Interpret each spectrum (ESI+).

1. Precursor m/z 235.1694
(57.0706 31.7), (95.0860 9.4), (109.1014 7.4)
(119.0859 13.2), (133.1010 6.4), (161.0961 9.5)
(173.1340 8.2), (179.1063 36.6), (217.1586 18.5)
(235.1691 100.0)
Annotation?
C15H23O2+; most likely C15H22O2 as [M+H]+. No structure assigned. It comes off at 3.8 min.
Assigned peaks: m/z 57.0706 C4H9+ | m/z 95.0860 C7H11+ | m/z 109.1014 C8H13+ | m/z 119.0859 C9H11+ | m/z 133.1010 C10H13+ | m/z 161.0961 C11H13O+ (C4H10O lost) | m/z 173.1340 C13H17+ (C2H6O2 lost) | m/z 179.1063 C11H15O2+ (C4H8 lost) | m/z 217.1586 C15H21O+ (H2O lost) | m/z 235.1691 precursor

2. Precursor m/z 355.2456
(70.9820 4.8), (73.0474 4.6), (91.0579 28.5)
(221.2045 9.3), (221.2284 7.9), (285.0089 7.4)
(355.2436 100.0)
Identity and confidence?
Likely siloxane background ion. It comes off at 4.4 min.

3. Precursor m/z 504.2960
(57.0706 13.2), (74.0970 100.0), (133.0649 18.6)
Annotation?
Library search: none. No formula scored well. By mass alone: 133.0649 C9H9O+, 74.0970 C4H12N+. It comes off at 4.6 min.

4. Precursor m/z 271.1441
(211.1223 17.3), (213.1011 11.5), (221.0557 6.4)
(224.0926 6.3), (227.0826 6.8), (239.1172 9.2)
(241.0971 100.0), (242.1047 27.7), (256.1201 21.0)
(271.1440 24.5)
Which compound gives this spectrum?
Ion formula probably C16H19N2O2+. This spectrum alone may not be enough to confirm it. It comes off at 3.5 min.
Assigned peaks: m/z 227.0826 C13H11N2O2+ (C3H8 lost) | m/z 241.0971 C14H13N2O2+ (C2H6 lost) | m/z 271.1440 precursor

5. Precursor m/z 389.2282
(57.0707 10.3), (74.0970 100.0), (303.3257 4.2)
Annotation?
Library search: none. Ranked ion formulas (unconfirmed): C18H33N2O7+, score 0.43. By mass alone: 74.0970 C4H12N+. It comes off at 3.9 min.

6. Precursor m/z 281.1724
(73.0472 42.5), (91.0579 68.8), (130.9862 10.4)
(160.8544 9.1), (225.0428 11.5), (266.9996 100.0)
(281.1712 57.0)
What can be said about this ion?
Likely siloxane background ion. It comes off at 4.0 min.

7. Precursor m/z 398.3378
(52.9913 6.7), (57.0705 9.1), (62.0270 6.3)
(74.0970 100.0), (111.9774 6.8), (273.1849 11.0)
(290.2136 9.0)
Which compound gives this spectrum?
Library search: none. Ranked ion formulas (unconfirmed): C22H44N3O3+, score 0.34. By mass alone: 74.0970 C4H12N+, 57.0705 C4H9+. It comes off at 3.5 min.

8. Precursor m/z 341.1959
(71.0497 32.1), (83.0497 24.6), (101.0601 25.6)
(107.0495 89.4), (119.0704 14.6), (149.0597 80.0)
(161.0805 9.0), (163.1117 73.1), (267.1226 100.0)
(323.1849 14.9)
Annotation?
C18H29O6+; most likely C18H28O6 as [M+H]+. No structure assigned. Class: Benzene and substituted derivatives. It comes off at 4.6 min.
Assigned peaks: m/z 71.0497 C4H7O+ | m/z 83.0497 C5H7O+ | m/z 101.0601 C5H9O2+ | m/z 107.0495 C7H7O+ | m/z 119.0704 C5H11O3+ | m/z 149.0597 C9H9O2+ | m/z 161.0805 C7H13O4+ | m/z 163.1117 C11H15O+
Possible structures for C18H28O6 [M+H]+ (probability): CC(C)(C)c1cc(CCC(=O)OCC(CO)(CO)CO)ccc1O (in silico) 0.21 | not listed 0.79

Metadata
Source: Synechococcus elongatus
Acquired on: Q Exactive HF
Preparation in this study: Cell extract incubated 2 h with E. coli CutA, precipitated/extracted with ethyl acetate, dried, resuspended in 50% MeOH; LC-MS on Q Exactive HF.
Sample: treatment: no protein control; genotype: cutA knockout; extract: ethyl acetate, resuspended in 50% methanol; material: cell extract
Dataset: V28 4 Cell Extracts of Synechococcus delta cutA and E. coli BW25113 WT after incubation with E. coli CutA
Keywords: Pulldown, CutA
